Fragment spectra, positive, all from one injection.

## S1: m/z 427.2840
427.2829=100% [C27H39O4+ (precursor)]; 149.0961=74% [C10H13O+]; 109.1015=10% [C8H13+]; 409.3086=9%; 95.0858=7% [C7H11+]; 81.0703=7% [C6H9+]; 161.1324=6% [C12H17+]; 147.1164=6% [C11H15+]; 107.0855=6% [C8H11+]; 93.0703=5% [C7H9+]; 159.1165=5% [C12H15+]; 173.1325=4% [C13H17+]; 135.1167=4% [C10H15+]; 145.1010=4% [C11H13+]; 149.1320=4% [C11H17+]; 253.1948=4% [C19H25+]; 121.1014=4% [C9H13+]; 201.1638=4% [C15H21+]; 255.2094=4%; 133.1007=4% [C10H13+]; 213.1624=3%; 123.1171=3% [C9H15+]; 109.0648=3% [C7H9O+]; 141.0545=3% [C7H9O3+]
Annotation?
Best ion formula, uncertain: C27H39O4+. (p = 0.73). RT 6.0 min.

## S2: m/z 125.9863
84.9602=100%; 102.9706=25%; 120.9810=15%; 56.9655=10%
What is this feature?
Reads as calcium adduct ion (CaC3H4NO2+). (p = 0.65). RT 6.1 min.

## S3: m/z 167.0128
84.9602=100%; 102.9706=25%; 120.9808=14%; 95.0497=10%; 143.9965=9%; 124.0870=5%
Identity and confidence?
Reads as inorganic or metal-containing ion. (p = 0.80). RT 5.7 min.

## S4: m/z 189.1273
189.1277=100% [C13H17O+ (precursor)]; 174.1036=12% [C12H14O+•]; 161.1318=11% [C12H17+]; 119.0856=10% [C9H11+]; 133.1009=9% [C10H13+]; 149.0234=9%; 162.0544=9%; 107.0851=8% [C8H11+]; 93.0704=7% [C7H9+]; 152.8112=7%; 148.0868=7%; 105.0700=6% [C8H9+]; 61.9952=6%; 130.0526=6%; 95.0859=6% [C7H11+]
Best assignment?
Best ion formula, uncertain: C13H17O+. (p = 0.88). RT 5.6 min.
Structure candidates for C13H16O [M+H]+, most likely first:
CC12CCC=C3CCC=C(C=O)C1C32 (0.29)
C=C1CCCC12C1CCCC12C=C=O (0.07)
C=CC=C(C)C1=CC=C(C(C)=O)CC1 (0.06)
CC(C)=C1C=CC2CC=C(C=O)CC12 (0.05)
none of these (0.53)

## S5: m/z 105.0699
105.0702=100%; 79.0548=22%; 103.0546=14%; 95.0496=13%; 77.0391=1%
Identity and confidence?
The ion is C8H9+. RT 5.8 min.

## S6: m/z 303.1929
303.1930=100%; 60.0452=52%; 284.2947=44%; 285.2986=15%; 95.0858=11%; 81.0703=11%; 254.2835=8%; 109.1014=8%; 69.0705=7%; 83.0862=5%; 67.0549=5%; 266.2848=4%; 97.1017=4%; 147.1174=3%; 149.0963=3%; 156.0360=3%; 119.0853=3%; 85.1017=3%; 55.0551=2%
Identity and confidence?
Fragments with one fitting formula: 149.0963 C10H13O+, 147.1174 C11H15+, 119.0853 C9H11+, 109.1014 C8H13+, 97.1017 C7H13+, 95.0858 C7H11+, 83.0862 C6H11+, 81.0703 C6H9+, 69.0705 C5H9+, 67.0549 C5H7+, 60.0452 C2H6NO+. No formula scored well. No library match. RT 6.1 min.

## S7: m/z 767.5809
357.2784=100% [C24H37O2+]; 339.2679=12% [C24H35O+]; 358.2816=11%; 215.1792=11% [C16H23+]; 135.1168=9% [C10H15+]; 321.2572=7% [C24H33+]; 81.0704=7% [C6H9+]; 195.1377=7% [C12H19O2+]; 175.1479=6% [C13H19+]; 161.1323=6% [C12H17+]; 95.0859=6% [C7H11+]; 149.1323=6% [C11H17+]; 147.1167=6% [C11H15+]; 247.1689=6% [C16H23O2+]; 121.1013=6% [C9H13+]; 243.2104=6% [C18H27+]; 221.1536=6% [C14H21O2+]; 107.0858=5% [C8H11+]; 275.2001=5% [C18H27O2+]; 109.1014=5% [C8H13+]; 229.1947=5% [C17H25+]; 189.1636=5% [C14H21+]; 163.1479=4% [C12H19+]; 261.1844=4% [C17H25O2+]
What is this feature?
[M+H]+ of C48H78O7; a weak lead is CC(CCC(=O)OC1CCC2(C)C(CCC3C2CC(O)C2(C)C(C(C)CCC(=O)O)CCC32)C1)C1CCC2C3CCC4CC(O)CCC4(C)C3CC(O)C12C or something close to it. Class: Steroids and steroid derivatives. (p = 0.51). RT 5.7 min.

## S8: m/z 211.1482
211.1481=100% [C16H19+ (precursor)]; 169.1009=33% [C13H13+]; 177.0863=25%; 189.0437=13%; 196.1249=10% [C15H16+•]; 207.0549=9%; 183.1169=8% [C14H15+]; 168.0806=7%; 105.0700=7% [C8H9+]; 56.9656=7%; 155.0854=7% [C12H11+]; 147.9915=6%; 119.0864=6% [C9H11+]; 197.1011=6%; 81.0700=5% [C6H9+]
Annotation?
The ion is C16H19+. A better scan would help confirm this. (p = 0.98). RT 5.8 min.

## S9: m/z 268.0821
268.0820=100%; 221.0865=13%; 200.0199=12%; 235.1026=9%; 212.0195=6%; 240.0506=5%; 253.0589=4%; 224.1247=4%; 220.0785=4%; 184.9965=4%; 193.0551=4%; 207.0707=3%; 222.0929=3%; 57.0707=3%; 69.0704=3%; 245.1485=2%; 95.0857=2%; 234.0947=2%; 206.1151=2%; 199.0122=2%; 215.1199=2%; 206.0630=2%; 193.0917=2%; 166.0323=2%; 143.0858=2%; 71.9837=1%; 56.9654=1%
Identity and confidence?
Neutral losses: C2H4 to 240.0506, CH4S to 220.0785, C4H8 to 212.0195, C5H8 to 200.0199. Candidate ion formulas, none certain: C13H18NOS2+, score 0.62. Top candidate: [M+H]+ of C13H17NOS2. Assuming C13H18NOS2+: main product ions: 240.0506 C11H14NOS2+, 234.0947 C13H16NOS+, 220.0785 C12H14NOS+, 212.0195 C9H10NOS2+, 206.0630 C11H12NOS+, 200.0199 C8H10NOS2+, 166.0323 C8H8NOS+, 143.0858 C11H11+, 95.0857 C7H11+, 69.0704 C5H9+, 57.0707 C4H9+. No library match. RT 5.8 min.

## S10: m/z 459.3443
459.3461=100% [C29H47O4+ (precursor)]; 441.3362=15% [C29H45O3+]; 149.0959=10% [C10H13O+]; 81.0702=10% [C6H9+]; 109.1014=9% [C8H13+]; 159.1166=8% [C12H15+]; 95.0859=8% [C7H11+]; 121.1015=7% [C9H13+]; 337.7724=7%; 93.0703=6% [C7H9+]; 83.0862=6% [C6H11+]; 67.0552=6% [C5H7+]; 423.8511=5%; 135.1165=5% [C10H15+]; 240.1593=5%; 306.7962=5%; 62.8940=4%
Identity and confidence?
Best ion formula, uncertain: C29H47O4+. A better scan would help confirm this. (p = 0.58). RT 5.9 min.

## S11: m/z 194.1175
194.1174=100% [C11H16NO2+ (precursor)]; 135.0440=68% [C8H7O2+]; 58.0659=17% [C3H8N+]; 135.1168=7% [C10H15+]; 136.0477=4%; 149.0594=4% [C9H9O2+]; 167.0696=3%; 95.0499=3% [C6H7O+]; 107.0493=3% [C7H7O+]
Best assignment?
Tentatively (4-carboxyphenyl)methyl-trimethylazanium, C[N+](C)(C)Cc1ccc(C(=O)O)cc1 (C11H16NO2, [M]+). (p = 0.56). RT 5.9 min.
Structure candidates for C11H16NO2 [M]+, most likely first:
(4-carboxyphenyl)methyl-trimethylazanium, C[N+](C)(C)Cc1ccc(C(=O)O)cc1 (0.56)
(3-carboxyphenyl)methyl-trimethylazanium, C[N+](C)(C)Cc1cccc(C(=O)O)c1 (0.06)
none of these (0.38)

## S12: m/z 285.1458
285.1459=100% [C16H22NaO3+ (precursor)]; 256.2638=6%; 95.0858=5% [C7H11+]; 81.0703=5% [C6H9+]; 161.1320=4% [C12H17+]; 69.0705=4% [C5H9+]; 240.2681=4%; 83.0858=4% [C6H11+]; 268.2618=4%; 245.1473=4%; 60.0453=3%; 57.0705=3% [C4H9+]; 56.0048=2%
Identity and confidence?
Best ion formula, uncertain: C16H22NaO3+. A better scan would help confirm this. (p = 0.82). RT 5.8 min.

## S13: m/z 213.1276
213.1277=100% [C15H17O+ (precursor)]; 171.0807=25% [C12H11O+]; 157.1006=11% [C12H13+]; 88.0764=10%; 149.9408=9%; 81.0166=8%; 136.9831=7%
Identity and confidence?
C15H17O+; most likely C15H16O as [M+H]+. No structure assigned. A better scan would help confirm this. (p = 0.77). RT 6.2 min.

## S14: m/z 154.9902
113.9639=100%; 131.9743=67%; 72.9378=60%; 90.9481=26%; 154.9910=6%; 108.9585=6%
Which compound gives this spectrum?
Reads as inorganic or metal-containing ion. (p = 0.80). RT 6.0 min.

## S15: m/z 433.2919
357.2787=100% [C24H37O2+]; 415.2819=44% [C24H40NaO4+]; 414.2420=31%; 431.2463=26%; 358.2814=19%; 81.0705=18% [C6H9+]; 165.0906=18% [C10H13O2+]; 95.0860=17% [C7H11+]; 135.1166=17% [C10H15+]; 133.1010=16% [C10H13+]; 413.2353=15%; 161.1326=14% [C12H17+]; 121.1013=14% [C9H13+]; 175.1478=12% [C13H19+]; 215.1802=12% [C16H23+]; 159.1169=12% [C12H15+]; 149.1326=10% [C11H17+]; 147.1165=10% [C11H15+]; 107.0860=10% [C8H11+]; 109.1016=9% [C8H13+]; 123.1175=9% [C9H15+]; 266.9411=8%; 415.2371=8%; 195.1373=7% [C12H19O2+]; 93.0705=6% [C7H9+]; 83.0861=6% [C6H11+]; 201.1641=6% [C15H21+]; 247.1683=6%; 237.1861=6% [C15H25O2+]; 147.0811=5% [C10H11O+]
What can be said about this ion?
Best ion formula, uncertain: C24H42NaO5+. Another ion of the same compound would help confirm this. (p = 0.58). RT 5.8 min.

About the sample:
Species: Rattus norvegicus
Mass spectrometer: Q Exactive
Sample: material: feces; extract: methanol-water methanol-water (1:1); strain: Sprague Dawley; latitude and longitude as deposited: 42.06 N, 87.67 W; time: time point 3; method: C18 reverse phase, positive mode, Q Exactive; sleep: ad libitum; treatment: prebiotic diet (GOS and polydextrose)
Data set: ONR Primary - Stool and Plasma
MassIVE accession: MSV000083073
